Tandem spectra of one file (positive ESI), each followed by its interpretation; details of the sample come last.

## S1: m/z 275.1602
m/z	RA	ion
56.0493	2
60.0806	45	C3H10N+
82.0286	2
83.0126	2
84.0442	16	C4H6NO+
84.0806	2
86.0598	2
100.0392	2
124.0757	1
128.0341	100	C5H6NO3+
130.0498	2
143.1180	9	C7H15N2O+
170.0814	5	C8H12NO3+
Identity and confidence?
Tentative composition C12H23N2O5+. Retention time: 89 s.

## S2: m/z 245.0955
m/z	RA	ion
68.0494	2
70.0648	79	C4H8N+
84.0440	8	C4H6NO+
98.0597	16	C5H8NO+
115.8952	2
120.0806	50	C8H10N+
125.0707	80	C6H9N2O+
153.0659	6	C7H9N2O2+ (loss of C3H8OS)
153.1021	14	C8H13N2O+ (loss of C2H4O2S)
154.0732	10
170.9142	10
172.0776	2
172.1119	3
181.0603	5	C8H9N2O3+ (loss of C2H8S)
181.0972	100	C9H13N2O2+ (loss of CH4OS)
188.9244	5
196.9297	3
245.0984	5
Which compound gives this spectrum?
Tentatively Cyclo(L-Pro-OMet), C[S+]([O-])CCC1NC(=O)C2CCCN2C1=O or a related isomer (C10H16N2O3S, [M+H]+). Likely class: Carboxylic acids and derivatives. Retention time: 89 s.
Chance of each structure for C10H16N2O3S [M+H]+: 55% Cyclo(L-Pro-OMet), C[S+]([O-])CCC1NC(=O)C2CCCN2C1=O; 45% something else

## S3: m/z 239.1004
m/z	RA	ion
55.9342	7
57.0699	5	C4H9+
70.0650	6	C4H8N+
72.9366	4
73.0832	4
80.0493	7	C5H6N+
87.0437	100	C4H7O2+
89.0597	6	C4H9O2+
94.0284	11	C5H4NO+
110.9832	4
151.0839	18	C6H12N2NaO+ (loss of C3H4O3)
153.1020	54	C8H13N2O+ (loss of CH3NaO3)
197.0896	7	C7H14N2NaO3+ (loss of C2H2O)
221.0896	4	C9H14N2NaO3+ (loss of H2O)
239.1003	26	C9H16N2NaO4+ precursor
Annotation?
Likely 2,5-Bis(acetylamino)pentanoic acid, CC(=O)NCCCC(NC(C)=O)C(=O)O (C9H16N2O4, [M+Na]+). Likely class: Carboxylic acids and derivatives. This scan alone may not settle the call. Retention time: 90 s.
Chance of each structure for C9H16N2O4 [M+Na]+: 87% 2,5-Bis(acetylamino)pentanoic acid, CC(=O)NCCCC(NC(C)=O)C(=O)O; 13% something else

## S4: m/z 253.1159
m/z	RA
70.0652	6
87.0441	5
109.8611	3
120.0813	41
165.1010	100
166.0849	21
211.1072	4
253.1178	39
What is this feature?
Tentative composition C10H18N2NaO4+. This scan alone may not settle the call. Retention time: 90 s.

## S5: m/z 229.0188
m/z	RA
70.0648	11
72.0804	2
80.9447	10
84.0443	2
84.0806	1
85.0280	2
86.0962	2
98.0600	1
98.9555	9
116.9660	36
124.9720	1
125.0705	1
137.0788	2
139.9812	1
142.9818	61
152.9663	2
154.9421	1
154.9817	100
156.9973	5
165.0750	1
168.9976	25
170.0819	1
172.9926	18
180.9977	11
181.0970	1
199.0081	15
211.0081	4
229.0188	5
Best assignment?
Mass differences fit CH2O to 199.0081, C2H4O2 to 168.9976. Retention time: 91 s.

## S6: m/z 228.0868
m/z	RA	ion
55.0543	13	C4H7+
57.0338	12	C3H5O+
67.0543	12	C5H7+
68.0496	12	C4H6N+
69.0337	16	C4H5O+
70.0654	23	C4H8N+
74.0238	21	C2H4NO2+
84.0447	39	C4H6NO+
85.0287	70	C4H5O2+
86.0605	11	C4H8NO+
86.0967	20
94.0655	11	C6H8N+
96.0448	18	C5H6NO+
97.0526	43
98.0604	82	C5H8NO+
100.0395	12	C4H6NO2+
108.0813	49	C7H10N+
115.9704	14
122.0607	30	C7H8NO+
136.0765	100
141.9866	30
153.9865	58
154.0869	12	C8H12NO2+ (loss of C2H2O3)
164.0717	82
168.0027	14
182.0822	34
210.0774	24
228.0886	43	C10H14NO5+ precursor
Which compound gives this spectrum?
The ion is C10H14NO5+. Likely class: Carboxylic acids and derivatives. Retention time: 91 s.

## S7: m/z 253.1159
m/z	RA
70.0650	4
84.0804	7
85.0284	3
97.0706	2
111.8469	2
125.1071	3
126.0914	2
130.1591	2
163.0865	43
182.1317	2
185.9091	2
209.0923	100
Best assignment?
The ion is C10H18N2NaO4+. This scan alone may not settle the call. Retention time: 92 s.

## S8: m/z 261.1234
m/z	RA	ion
55.0177	10	C3H3O+
55.9342	2
56.0494	4
68.0492	2
69.0330	2
70.0648	11	C4H8N+
73.0280	4	C3H5O2+
84.0443	6	C4H6NO+
84.0803	2
86.0598	2
98.0598	100	C5H8NO+
99.0441	2
101.0231	22	C4H5O3+
107.0493	2
110.0603	2
116.0704	29	C5H10NO2+
120.0806	5	C8H10N+
121.0838	6
136.0629	2
136.0751	2
137.0791	3
138.0549	24	C7H8NO2+
144.0655	57	C6H10NO3+
152.0705	8	C8H10NO2+
162.0765	5
180.0656	10	C9H10NO3+ (loss of C5H7N)
198.0766	2
222.1487	2
What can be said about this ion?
Tentative composition C14H17N2O3+. Retention time: 92 s.
Chance of each structure for C14H16N2O3 [M+H]+: 10% cyclo(tyrosyl-prolyl), O=C1NC(Cc2ccc(O)cc2)C(=O)N2CCCC12; 90% something else

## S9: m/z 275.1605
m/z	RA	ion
56.0497	2
60.0810	45	C3H10N+
82.0290	2
83.0130	2
84.0447	14	C4H6NO+
84.0811	1
100.0398	2
128.0348	100	C5H6NO3+
143.1188	9
170.0824	5
Which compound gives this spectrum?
Tentative composition C12H23N2O5+. Retention time: 93 s.

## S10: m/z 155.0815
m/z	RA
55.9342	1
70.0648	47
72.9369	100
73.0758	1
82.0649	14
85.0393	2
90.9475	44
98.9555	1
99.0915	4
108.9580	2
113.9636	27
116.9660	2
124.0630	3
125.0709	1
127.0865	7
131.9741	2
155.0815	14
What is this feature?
Tentative composition C7H11N2O2+. Much of the strong signal is not assigned to this ion. Retention time: 93 s.

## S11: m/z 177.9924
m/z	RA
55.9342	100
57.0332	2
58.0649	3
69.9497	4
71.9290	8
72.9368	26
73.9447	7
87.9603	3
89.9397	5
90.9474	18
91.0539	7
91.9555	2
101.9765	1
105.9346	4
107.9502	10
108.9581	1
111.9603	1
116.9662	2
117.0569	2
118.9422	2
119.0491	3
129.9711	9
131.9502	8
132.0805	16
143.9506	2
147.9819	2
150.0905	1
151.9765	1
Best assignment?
Reads as inorganic or metal-containing ion. Retention time: 94 s.

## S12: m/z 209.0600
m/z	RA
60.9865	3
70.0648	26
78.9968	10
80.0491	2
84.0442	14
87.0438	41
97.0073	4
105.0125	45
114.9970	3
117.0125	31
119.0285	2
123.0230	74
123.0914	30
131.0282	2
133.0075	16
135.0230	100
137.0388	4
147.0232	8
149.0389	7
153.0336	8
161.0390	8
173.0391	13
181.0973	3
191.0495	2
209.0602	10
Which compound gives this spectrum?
Mass differences fit 2 H2O to 173.0391. By mass alone: 87.0438 C4H7O2+, 84.0442 C4H6NO+, 70.0648 C4H8N+. Possible markers: 70.0648 (proline immonium). Retention time: 94 s.

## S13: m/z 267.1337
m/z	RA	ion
57.9540	4
70.0652	4	C4H8N+
81.0446	7	C4H5N2+
81.0693	7	C6H9+
87.0438	100	C4H7O2+
95.0851	5	C7H11+
110.0598	4	C6H8NO+
120.0806	52	C8H10N+
122.0712	6
123.0789	33
124.0867	30
135.0916	44	C8H11N2+
137.1070	8	C8H13N2+
138.0549	15	C7H8NO2+
144.0326	3
151.0980	9
163.0862	28	C9H11N2O+
181.0973	15	C9H13N2O2+ (loss of C4H6O2)
244.8223	4
267.1338	13	C13H19N2O4+ precursor
What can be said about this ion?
Ion C13H19N2O4+, likely [M+H]+ of C13H18N2O4; structure open. This scan alone may not settle the call. Retention time: 94 s.

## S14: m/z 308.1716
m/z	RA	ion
70.0647	24	C4H8N+
84.0443	3
98.0596	18	C5H8NO+
99.0911	3
114.0654	3
125.0706	18	C6H9N2O+
135.0916	4
166.0973	9	C8H12N3O+
167.1177	37	C9H15N2O+
195.1126	100	C10H15N2O2+
195.1332	4
216.0778	3
221.0911	3
237.8325	2
247.1063	4
308.1722	25	C14H22N5O3+ precursor
What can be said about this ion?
Ion C14H22N5O3+, likely [M+H]+ of C14H21N5O3; structure open. Retention time: 94 s.

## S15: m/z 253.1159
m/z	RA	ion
70.0653	1
84.0809	2
85.0281	1
86.0701	1
110.0710	2
124.0753	1
128.0610	2
165.1000	100	C7H14N2NaO+ (loss of C3H4O3)
166.0842	27	C7H13NNaO2+ (loss of C3H5NO2)
211.1056	6	C8H16N2NaO3+ (loss of C2H2O)
235.1064	1
253.1162	44	C10H18N2NaO4+ precursor
What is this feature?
Likely N,N'-Diacetyl-lysine, CC(=O)NCCCCC(NC(C)=O)C(=O)O (C10H18N2O4, [M+Na]+). Likely class: Carboxylic acids and derivatives. Retention time: 96 s.
Chance of each structure for C10H18N2O4 [M+Na]+: 80% N,N'-Diacetyl-lysine, CC(=O)NCCCCC(NC(C)=O)C(=O)O; 20% something else

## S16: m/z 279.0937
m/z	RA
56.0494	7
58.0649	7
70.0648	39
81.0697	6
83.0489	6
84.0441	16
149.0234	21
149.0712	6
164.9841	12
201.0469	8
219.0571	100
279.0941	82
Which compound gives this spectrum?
By mass alone: 84.0441 C4H6NO+, 83.0489 C5H7O+, 81.0697 C6H9+, 70.0648 C4H8N+, 58.0649 C3H8N+, 56.0494 C3H6N+. Possible markers: 84.0441 (glutamate or glutamine fragment), 70.0648 (proline immonium). Retention time: 96 s.

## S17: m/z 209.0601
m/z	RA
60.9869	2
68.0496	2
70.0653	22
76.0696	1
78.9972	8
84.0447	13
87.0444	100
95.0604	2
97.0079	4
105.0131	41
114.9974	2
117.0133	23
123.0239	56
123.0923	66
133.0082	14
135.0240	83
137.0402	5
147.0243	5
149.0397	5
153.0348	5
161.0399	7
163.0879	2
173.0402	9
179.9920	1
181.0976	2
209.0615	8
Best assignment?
By mass alone: 87.0444 C4H7O2+, 84.0447 C4H6NO+, 70.0653 C4H8N+. Possible markers: 70.0653 (proline immonium). Retention time: 98 s.

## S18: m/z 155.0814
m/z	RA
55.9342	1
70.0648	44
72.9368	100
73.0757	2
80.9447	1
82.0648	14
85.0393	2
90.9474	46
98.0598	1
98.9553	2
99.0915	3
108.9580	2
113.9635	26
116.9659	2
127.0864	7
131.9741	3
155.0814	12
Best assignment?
Tentative composition C7H11N2O2+. Possibly formed in the source. Much of the strong signal is not assigned to this ion. Retention time: 99 s.

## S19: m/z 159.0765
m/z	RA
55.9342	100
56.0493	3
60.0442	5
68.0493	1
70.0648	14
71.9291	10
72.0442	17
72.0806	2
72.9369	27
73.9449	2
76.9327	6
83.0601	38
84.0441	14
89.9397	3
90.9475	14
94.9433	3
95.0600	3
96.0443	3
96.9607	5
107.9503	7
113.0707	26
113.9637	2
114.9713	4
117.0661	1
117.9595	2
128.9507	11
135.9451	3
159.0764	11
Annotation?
Tentative composition C6H11N2O3+. Much of the strong signal is not assigned to this ion. Retention time: 99 s.

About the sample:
Source: Amycolatopsis japonicum
Acquired on: Orbitrap ID-X
Preparation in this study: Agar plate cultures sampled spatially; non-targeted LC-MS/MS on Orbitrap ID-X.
Genotype: EDDS gene deletion mutant
Setting: agar plate
Study: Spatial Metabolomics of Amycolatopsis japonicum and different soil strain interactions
